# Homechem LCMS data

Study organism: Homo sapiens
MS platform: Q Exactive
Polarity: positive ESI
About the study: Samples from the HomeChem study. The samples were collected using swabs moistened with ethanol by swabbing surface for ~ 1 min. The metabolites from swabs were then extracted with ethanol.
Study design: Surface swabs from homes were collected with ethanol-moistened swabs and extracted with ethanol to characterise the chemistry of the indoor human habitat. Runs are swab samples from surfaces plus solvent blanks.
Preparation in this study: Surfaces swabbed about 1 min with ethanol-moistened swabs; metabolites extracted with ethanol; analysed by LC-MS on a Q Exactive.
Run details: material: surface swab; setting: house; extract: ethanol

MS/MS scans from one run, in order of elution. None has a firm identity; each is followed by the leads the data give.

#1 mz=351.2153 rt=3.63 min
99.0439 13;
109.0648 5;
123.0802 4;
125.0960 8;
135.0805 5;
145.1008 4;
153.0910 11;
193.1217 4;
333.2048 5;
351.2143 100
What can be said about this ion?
Tentative formulas, best first: C18H32NaO5+, score 0.10. Mass differences fit H2O to 333.2048. Small ions: 145.1008 C11H13+, 135.0805 C9H11O+, 125.0960 C8H13O+, 123.0802 C8H11O+, 109.0648 C7H9O+, 99.0439 C5H7O2+.

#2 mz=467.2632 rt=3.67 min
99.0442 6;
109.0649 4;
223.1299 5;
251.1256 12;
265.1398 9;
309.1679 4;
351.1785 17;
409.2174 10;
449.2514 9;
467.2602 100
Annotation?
Likely formula C23H40O8 ([M+Na]+, ion C23H40NaO8+). A better scan would help confirm this.
Peaks:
  99.0442 C5H7O2+
  109.0649 C7H9O+
  223.1299 C11H20NaO3+
  251.1256 C12H20NaO4+
  309.1679 C15H26NaO5+
  351.1785 C17H28NaO6+
  449.2514 C23H38NaO7+
  467.2602 C23H40NaO8+ precursor

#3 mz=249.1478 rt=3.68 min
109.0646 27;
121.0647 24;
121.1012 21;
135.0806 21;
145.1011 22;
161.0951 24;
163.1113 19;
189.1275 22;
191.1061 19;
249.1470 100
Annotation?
Mass differences fit C2H4O2 to 189.1275. Small ions: 163.1113 C11H15O+, 145.1011 C11H13+, 135.0806 C9H11O+, 121.1012 C9H13+, 121.0647 C8H9O+, 109.0646 C7H9O+.

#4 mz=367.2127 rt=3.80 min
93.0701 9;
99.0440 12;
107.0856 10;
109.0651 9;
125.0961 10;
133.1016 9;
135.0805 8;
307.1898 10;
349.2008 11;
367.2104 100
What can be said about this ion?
Best ion formula, uncertain: C20H31O6+.
Peaks:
  93.0701 C7H9+
  99.0440 C5H7O2+
  107.0856 C8H11+
  109.0651 C7H9O+
  125.0961 C8H13O+
  133.1016 C10H13+
  135.0805 C9H11O+
  307.1898 C18H27O4+
  349.2008 C20H29O5+
  367.2104 C20H31O6+ precursor

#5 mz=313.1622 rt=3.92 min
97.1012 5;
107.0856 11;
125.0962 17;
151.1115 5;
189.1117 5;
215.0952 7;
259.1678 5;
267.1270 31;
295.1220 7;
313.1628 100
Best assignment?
Ion formula C14H26NaO6+; adduct and structure open. This ion alone may not settle the call.

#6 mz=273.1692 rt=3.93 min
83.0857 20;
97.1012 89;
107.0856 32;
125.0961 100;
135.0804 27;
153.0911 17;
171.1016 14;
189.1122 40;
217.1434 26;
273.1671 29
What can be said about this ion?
Likely formula C14H24O5 ([M+H]+, ion C14H25O5+).
Peaks:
  83.0857 C6H11+
  97.1012 C7H13+
  107.0856 C8H11+
  125.0961 C8H13O+
  135.0804 C9H11O+
  153.0911 C9H13O2+
  171.1016 C9H15O3+
  189.1122 C9H17O4+
  217.1434 C11H21O4+
  273.1671 C14H25O5+ precursor

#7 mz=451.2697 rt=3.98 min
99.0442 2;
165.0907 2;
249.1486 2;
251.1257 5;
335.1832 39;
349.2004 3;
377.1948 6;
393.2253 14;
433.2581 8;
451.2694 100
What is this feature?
Mass differences fit H2O to 433.2581. Small ions: 99.0442 C5H7O2+.

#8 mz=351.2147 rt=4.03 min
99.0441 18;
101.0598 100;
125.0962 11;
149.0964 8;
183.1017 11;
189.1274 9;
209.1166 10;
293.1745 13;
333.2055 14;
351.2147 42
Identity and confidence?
Tentative formulas, best first: C18H32NaO5+, score 0.40. Small ions: 149.0964 C10H13O+, 125.0962 C8H13O+, 101.0598 C5H9O2+, 99.0441 C5H7O2+.
